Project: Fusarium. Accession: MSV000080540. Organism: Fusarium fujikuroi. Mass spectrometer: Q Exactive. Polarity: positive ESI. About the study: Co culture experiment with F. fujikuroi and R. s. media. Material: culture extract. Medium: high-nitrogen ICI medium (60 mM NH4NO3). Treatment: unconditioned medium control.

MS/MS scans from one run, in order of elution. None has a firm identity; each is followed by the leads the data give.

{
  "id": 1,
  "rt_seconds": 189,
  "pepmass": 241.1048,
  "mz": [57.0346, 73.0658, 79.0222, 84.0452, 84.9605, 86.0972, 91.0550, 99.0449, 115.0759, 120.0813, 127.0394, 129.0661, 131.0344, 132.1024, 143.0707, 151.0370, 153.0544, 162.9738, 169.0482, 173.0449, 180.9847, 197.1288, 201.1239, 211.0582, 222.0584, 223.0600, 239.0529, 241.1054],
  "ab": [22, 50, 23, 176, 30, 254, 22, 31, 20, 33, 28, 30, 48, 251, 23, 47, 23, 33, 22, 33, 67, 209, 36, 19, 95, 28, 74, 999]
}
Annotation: Small ions: 120.0813 C8H10N+, 115.0759 C6H11O2+, 99.0449 C5H7O2+, 91.0550 C7H7+, 73.0658 C4H9O+, 57.0346 C3H5O+.

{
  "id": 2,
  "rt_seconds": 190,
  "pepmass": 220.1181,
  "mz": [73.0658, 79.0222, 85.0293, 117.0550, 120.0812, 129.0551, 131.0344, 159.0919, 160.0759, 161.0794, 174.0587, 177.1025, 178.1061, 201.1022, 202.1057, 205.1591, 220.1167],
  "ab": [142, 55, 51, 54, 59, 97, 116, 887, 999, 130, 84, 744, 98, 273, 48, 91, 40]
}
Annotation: Best ion formula, uncertain: C9H18NO5+. Much of the strong signal is not assigned to this ion.

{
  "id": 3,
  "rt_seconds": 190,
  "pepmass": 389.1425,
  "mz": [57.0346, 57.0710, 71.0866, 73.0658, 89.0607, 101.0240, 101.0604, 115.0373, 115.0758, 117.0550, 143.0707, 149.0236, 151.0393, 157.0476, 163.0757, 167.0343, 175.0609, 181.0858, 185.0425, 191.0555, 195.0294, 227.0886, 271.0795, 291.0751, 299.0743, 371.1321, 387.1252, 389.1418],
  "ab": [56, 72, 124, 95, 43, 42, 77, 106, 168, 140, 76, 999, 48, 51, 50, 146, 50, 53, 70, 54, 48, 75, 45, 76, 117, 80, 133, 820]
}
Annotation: Candidate ion formulas, none certain: C15H26NaO10+ (score 0.19, explains 83%). Small ions: 117.0550 C5H9O3+, 101.0604 C5H9O2+, 73.0658 C4H9O+, 71.0866 C5H11+.

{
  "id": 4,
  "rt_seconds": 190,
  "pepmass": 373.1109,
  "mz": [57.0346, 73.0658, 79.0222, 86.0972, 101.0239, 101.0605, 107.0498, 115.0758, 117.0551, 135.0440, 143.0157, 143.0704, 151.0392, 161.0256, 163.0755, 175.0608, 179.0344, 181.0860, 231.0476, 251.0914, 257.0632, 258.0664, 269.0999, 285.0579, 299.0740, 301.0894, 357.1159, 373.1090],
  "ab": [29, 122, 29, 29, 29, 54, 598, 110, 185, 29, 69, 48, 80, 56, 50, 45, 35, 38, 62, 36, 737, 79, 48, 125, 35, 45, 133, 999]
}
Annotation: Small ions: 117.0551 C5H9O3+, 115.0758 C6H11O2+, 107.0498 C7H7O+, 101.0605 C5H9O2+, 73.0658 C4H9O+.

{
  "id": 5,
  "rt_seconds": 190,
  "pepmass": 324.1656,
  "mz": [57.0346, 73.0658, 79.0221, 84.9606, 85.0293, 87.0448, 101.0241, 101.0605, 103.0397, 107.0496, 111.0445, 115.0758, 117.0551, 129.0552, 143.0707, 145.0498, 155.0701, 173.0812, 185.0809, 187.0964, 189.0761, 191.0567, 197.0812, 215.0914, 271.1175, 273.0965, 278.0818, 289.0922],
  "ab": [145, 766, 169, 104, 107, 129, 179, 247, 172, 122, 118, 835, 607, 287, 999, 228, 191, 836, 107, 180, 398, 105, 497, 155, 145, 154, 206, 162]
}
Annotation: Candidate ion formulas, none certain: C13H26NO8+ (score 0.75, explains 86%). If right, neutral C13H22O8, [M+NH4]+. If C13H26NO8+: assigned ions: 271.1175 C13H19O6+, 215.0914 C10H15O5+, 197.0812 C10H13O4+, 191.0567 C7H11O6+, 189.0761 C8H13O5+, 187.0964 C9H15O4+, 173.0812 C8H13O4+, 155.0701 C8H11O3+, 145.0498 C6H9O4+, 129.0552 C6H9O3+, 117.0551 C5H9O3+, 115.0758 C6H11O2+, 111.0445 C6H7O2+, 107.0496 C7H7O+, 103.0397 C4H7O3+, 101.0605 C5H9O2+, 101.0241 C4H5O3+, 87.0448 C4H7O2+, 85.0293 C4H5O2+, 73.0658 C4H9O+, 57.0346 C3H5O+.

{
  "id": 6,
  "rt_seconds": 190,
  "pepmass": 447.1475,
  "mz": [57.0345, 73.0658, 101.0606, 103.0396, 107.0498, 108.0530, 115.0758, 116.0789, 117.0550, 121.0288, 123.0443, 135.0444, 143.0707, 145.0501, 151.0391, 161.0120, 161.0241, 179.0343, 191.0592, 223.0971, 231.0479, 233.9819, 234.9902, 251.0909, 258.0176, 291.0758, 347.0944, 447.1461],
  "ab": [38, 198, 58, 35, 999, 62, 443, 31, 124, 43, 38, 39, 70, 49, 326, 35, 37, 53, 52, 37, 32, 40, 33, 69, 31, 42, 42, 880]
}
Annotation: Small ions: 117.0550 C5H9O3+, 107.0498 C7H7O+, 101.0606 C5H9O2+, 73.0658 C4H9O+.

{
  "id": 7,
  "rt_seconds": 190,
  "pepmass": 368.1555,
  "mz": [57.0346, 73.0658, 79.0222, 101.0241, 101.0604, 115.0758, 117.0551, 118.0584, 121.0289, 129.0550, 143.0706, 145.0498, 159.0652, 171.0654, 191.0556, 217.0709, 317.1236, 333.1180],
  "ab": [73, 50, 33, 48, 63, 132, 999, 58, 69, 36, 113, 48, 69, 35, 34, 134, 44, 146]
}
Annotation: Candidate ion formulas, none certain: C14H26NO10+ (score 0.79, explains 87%). If C14H26NO10+: fragments: 333.1180 C14H21O9+, 217.0709 C9H13O6+, 159.0652 C7H11O4+, 145.0498 C6H9O4+, 121.0289 C7H5O2+, 117.0551 C5H9O3+, 115.0758 C6H11O2+, 101.0604 C5H9O2+, 101.0241 C4H5O3+, 73.0658 C4H9O+, 57.0346 C3H5O+.

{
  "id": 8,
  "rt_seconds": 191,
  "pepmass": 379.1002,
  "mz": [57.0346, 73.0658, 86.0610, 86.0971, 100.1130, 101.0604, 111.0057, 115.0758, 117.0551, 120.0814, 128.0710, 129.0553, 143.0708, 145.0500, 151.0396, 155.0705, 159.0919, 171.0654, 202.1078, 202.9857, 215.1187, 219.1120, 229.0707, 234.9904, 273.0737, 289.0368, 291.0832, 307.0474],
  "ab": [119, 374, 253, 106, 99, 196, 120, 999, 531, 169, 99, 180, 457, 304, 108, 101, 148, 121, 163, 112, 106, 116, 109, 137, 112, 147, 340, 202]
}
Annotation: Small ions: 159.0919 C10H11N2+, 129.0553 C6H9O3+, 120.0814 C8H10N+, 117.0551 C5H9O3+, 101.0604 C5H9O2+, 100.1130 C6H14N+, 86.0971 C5H12N+, 86.0610 C4H8NO+, 73.0658 C4H9O+, 57.0346 C3H5O+. Possible markers: 120.0814 (phenylalanine immonium).

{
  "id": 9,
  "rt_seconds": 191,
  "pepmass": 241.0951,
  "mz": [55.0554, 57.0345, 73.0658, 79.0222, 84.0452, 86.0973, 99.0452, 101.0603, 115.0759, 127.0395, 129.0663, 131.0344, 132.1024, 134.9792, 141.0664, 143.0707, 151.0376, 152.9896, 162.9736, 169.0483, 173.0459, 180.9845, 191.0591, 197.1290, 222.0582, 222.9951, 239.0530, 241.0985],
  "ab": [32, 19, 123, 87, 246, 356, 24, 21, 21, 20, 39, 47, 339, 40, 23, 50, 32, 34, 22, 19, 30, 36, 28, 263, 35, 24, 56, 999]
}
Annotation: Small ions: 141.0664 C6H9N2O2+, 129.0663 C5H9N2O2+, 115.0759 C6H11O2+, 101.0603 C5H9O2+, 99.0452 C5H7O2+, 86.0973 C5H12N+, 84.0452 C4H6NO+, 73.0658 C4H9O+, 57.0345 C3H5O+. Possible markers: 86.0973 (leucine or isoleucine immonium), 84.0452 (glutamate or glutamine fragment).

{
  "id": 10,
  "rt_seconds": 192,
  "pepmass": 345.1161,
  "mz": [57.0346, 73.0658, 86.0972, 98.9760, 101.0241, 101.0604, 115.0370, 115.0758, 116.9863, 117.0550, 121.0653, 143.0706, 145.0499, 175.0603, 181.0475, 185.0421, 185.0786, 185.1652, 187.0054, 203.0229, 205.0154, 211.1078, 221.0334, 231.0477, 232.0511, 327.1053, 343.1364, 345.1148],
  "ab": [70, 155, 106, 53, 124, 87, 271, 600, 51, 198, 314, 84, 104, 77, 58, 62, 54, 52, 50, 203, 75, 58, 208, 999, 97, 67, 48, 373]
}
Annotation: Small ions: 121.0653 C8H9O+, 117.0550 C5H9O3+, 101.0604 C5H9O2+, 101.0241 C4H5O3+, 86.0972 C5H12N+, 73.0658 C4H9O+, 57.0346 C3H5O+.

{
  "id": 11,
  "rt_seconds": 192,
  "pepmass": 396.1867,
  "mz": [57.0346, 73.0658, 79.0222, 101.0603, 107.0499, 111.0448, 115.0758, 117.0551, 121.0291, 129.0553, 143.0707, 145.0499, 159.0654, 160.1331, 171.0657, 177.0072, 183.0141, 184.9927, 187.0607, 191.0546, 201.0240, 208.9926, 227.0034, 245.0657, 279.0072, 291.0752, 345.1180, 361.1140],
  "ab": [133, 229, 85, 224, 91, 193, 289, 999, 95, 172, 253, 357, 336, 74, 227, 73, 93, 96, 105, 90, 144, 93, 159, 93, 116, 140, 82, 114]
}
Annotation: Small ions: 129.0553 C6H9O3+, 117.0551 C5H9O3+, 111.0448 C6H7O2+, 107.0499 C7H7O+, 101.0603 C5H9O2+, 73.0658 C4H9O+, 57.0346 C3H5O+.

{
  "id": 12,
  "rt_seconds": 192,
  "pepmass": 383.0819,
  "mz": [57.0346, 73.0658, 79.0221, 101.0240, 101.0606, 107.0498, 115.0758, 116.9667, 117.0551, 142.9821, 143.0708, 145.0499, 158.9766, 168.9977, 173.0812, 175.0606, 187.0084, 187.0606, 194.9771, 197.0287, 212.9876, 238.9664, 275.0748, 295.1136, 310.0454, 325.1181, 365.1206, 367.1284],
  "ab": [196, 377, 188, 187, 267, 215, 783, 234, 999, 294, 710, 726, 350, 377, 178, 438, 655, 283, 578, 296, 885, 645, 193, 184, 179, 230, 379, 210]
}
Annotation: Small ions: 117.0551 C5H9O3+, 107.0498 C7H7O+, 101.0606 C5H9O2+, 101.0240 C4H5O3+, 73.0658 C4H9O+.

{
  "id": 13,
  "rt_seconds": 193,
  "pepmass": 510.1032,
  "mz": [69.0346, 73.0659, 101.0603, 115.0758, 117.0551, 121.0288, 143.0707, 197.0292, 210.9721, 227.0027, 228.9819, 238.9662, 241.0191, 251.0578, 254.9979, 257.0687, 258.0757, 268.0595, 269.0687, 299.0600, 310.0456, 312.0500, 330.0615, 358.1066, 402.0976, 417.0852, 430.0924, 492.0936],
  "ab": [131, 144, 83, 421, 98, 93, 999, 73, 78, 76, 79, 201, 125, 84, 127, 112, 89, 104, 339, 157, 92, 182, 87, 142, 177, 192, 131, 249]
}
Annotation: Candidate ion formulas, none certain: C20H25NNaO11S+ (score 0.75, explains 100%); C26H24NO6S2+ (score 0.22, explains 100%). If right, neutral C20H25NO11S, [M+Na]+. If C20H25NNaO11S+: fragment formulas: 492.0936 C20H23NNaO10S+, 312.0500 C14H11NNaO6+, 310.0456 C6H16NO11S+, 269.0687 C9H17O7S+, 268.0595 C13H11NNaO4+, 257.0687 C8H17O7S+, 251.0578 C7H16NaO6S+, 241.0191 C6H9O10+, 210.9721 C4H3O10+, 197.0292 C5H9O8+, 121.0288 C7H5O2+, 117.0551 C5H9O3+, 115.0758 C6H11O2+, 101.0603 C5H9O2+, 73.0659 C4H9O+, 69.0346 C4H5O+. Mass differences fit H2O to 492.0936.

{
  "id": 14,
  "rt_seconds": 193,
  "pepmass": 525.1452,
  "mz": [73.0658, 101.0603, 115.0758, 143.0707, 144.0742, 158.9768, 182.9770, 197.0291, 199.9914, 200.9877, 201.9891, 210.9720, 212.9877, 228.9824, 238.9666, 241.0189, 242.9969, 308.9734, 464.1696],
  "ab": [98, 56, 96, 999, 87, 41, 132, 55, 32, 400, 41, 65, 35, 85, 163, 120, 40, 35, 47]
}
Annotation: Small ions: 101.0603 C5H9O2+, 73.0658 C4H9O+.

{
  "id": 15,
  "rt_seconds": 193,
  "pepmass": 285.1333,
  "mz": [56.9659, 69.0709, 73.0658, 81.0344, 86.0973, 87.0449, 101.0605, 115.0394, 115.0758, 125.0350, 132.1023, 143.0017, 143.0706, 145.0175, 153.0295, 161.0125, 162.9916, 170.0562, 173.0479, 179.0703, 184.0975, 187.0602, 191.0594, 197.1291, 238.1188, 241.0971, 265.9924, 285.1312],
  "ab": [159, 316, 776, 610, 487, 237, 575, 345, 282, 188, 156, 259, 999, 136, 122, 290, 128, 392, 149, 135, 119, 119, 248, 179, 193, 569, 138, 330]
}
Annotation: The ion at 143.0706 would be the monomer if this is a proton-bound dimer. Small ions: 125.0350 C5H5N2O2+, 115.0394 C5H7O3+, 101.0605 C5H9O2+, 87.0449 C4H7O2+, 86.0973 C5H12N+, 81.0344 C5H5O+, 73.0658 C4H9O+, 69.0709 C5H9+. Possible markers: 86.0973 (leucine or isoleucine immonium).

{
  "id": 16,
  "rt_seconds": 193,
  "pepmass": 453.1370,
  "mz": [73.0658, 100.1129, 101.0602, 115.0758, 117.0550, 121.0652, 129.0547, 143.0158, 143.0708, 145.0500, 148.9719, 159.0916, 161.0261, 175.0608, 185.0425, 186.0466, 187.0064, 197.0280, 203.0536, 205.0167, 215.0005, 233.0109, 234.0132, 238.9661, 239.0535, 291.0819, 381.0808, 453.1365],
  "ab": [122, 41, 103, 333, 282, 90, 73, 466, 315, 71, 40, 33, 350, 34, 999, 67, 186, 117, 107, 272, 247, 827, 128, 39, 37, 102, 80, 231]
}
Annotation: Best ion formula, uncertain: C19H26NaO11+. A better scan would help confirm this.

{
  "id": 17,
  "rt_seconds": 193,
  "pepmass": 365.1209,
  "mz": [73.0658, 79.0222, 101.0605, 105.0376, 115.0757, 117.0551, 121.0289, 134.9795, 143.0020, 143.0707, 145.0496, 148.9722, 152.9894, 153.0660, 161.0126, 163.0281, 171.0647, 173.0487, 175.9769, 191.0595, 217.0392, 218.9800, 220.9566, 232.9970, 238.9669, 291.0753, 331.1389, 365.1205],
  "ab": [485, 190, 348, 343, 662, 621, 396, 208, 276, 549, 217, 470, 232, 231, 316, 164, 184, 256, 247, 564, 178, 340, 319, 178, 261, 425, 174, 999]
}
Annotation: Best ion formula, uncertain: C16H22NaO8+. A better scan would help confirm this.

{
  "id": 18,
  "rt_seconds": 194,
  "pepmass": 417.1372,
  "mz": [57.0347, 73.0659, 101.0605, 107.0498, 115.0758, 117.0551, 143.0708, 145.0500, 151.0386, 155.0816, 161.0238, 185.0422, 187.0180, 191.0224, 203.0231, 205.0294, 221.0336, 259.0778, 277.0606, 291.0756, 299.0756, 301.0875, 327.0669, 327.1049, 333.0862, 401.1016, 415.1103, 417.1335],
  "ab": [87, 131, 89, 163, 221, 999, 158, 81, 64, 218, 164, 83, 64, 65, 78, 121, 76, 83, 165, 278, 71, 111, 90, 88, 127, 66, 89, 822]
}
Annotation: Small ions: 117.0551 C5H9O3+, 107.0498 C7H7O+, 101.0605 C5H9O2+, 73.0659 C4H9O+.

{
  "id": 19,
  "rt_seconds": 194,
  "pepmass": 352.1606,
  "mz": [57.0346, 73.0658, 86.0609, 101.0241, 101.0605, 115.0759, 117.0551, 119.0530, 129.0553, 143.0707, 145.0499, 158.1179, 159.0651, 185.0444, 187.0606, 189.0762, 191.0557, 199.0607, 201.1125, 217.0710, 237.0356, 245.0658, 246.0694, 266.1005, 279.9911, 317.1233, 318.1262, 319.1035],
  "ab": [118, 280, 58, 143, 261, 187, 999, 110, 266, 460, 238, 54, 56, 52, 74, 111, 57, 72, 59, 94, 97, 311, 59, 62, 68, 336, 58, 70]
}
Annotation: Small ions: 129.0553 C6H9O3+, 117.0551 C5H9O3+, 115.0759 C6H11O2+, 101.0605 C5H9O2+, 101.0241 C4H5O3+, 86.0609 C4H8NO+, 73.0658 C4H9O+.
